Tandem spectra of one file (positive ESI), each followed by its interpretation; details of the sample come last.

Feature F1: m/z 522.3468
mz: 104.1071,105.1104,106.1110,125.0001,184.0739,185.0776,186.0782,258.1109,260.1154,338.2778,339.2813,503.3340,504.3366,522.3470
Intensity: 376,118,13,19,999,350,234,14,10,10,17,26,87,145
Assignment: Likely the lipid LPC 18:2 (C26H50NO7P, [M+H]+). What was isolated is the M+2 isotope of that ion. (p = 0.75). Retention 6.8 min.

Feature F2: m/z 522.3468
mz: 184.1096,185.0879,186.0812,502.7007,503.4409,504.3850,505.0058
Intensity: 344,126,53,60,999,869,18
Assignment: Composition C26H51NO7P+; not identified further. What was isolated is the M+2 isotope of that ion. Retention 6.8 min.

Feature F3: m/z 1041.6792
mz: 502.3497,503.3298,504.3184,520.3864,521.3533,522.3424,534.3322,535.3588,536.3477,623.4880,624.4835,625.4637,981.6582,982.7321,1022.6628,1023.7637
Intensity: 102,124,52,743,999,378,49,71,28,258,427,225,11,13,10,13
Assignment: Best ion formula, uncertain: C52H101N2O14P2+. What was isolated is the M+2 isotope of that ion. Retention 6.9 min.

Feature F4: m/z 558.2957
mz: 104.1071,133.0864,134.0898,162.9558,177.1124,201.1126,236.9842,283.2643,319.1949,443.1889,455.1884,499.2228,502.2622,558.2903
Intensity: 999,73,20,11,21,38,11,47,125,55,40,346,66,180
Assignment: Likely the lipid LPC 18:2 (C26H50NO7P, [M+K]+). Another ion of the same compound would help confirm this. (p = 0.74). Retention 7.0 min.

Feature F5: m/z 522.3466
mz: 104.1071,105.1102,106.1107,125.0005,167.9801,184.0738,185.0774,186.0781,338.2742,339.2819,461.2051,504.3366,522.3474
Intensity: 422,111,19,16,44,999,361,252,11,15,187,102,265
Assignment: Neutral losses: H2O to 504.3366. Small ions: 104.1071 C5H14NO+. Retention 7.0 min.

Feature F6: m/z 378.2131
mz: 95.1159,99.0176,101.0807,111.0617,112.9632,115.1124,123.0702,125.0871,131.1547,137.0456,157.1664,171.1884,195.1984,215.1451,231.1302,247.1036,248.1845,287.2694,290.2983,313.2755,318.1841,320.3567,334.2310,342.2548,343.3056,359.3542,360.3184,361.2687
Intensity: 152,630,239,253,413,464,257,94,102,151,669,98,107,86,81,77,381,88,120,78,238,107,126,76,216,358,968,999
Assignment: Best ion formula, uncertain: C17H32NO8+. This scan alone may not settle the call. Retention 7.0 min.

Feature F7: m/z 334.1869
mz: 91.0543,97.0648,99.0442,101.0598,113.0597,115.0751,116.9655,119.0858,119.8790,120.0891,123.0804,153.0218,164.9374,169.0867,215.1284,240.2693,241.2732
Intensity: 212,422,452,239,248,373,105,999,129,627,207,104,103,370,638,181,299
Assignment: C15H28NO7+; most likely C15H24O7 as [M+NH4]+. No structure assigned. This scan alone may not settle the call. (p = 0.70). Retention 7.1 min.

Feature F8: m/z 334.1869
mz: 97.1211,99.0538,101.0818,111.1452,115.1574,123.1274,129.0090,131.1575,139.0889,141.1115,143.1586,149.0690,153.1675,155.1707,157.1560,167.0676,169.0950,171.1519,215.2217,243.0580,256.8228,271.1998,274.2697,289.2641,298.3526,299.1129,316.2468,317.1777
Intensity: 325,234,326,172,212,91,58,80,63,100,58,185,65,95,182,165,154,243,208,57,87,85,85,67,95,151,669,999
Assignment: Composition C15H28NO7+; not identified further. This scan alone may not settle the call. Retention 7.1 min.

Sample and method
Source: Homo sapiens
MS platform: LTQ Velos ETD
This injection: method: LC-MS/MS lipidomics positive mode; material: blood plasma; clinical group: reference population, no known metabolic disease
Project: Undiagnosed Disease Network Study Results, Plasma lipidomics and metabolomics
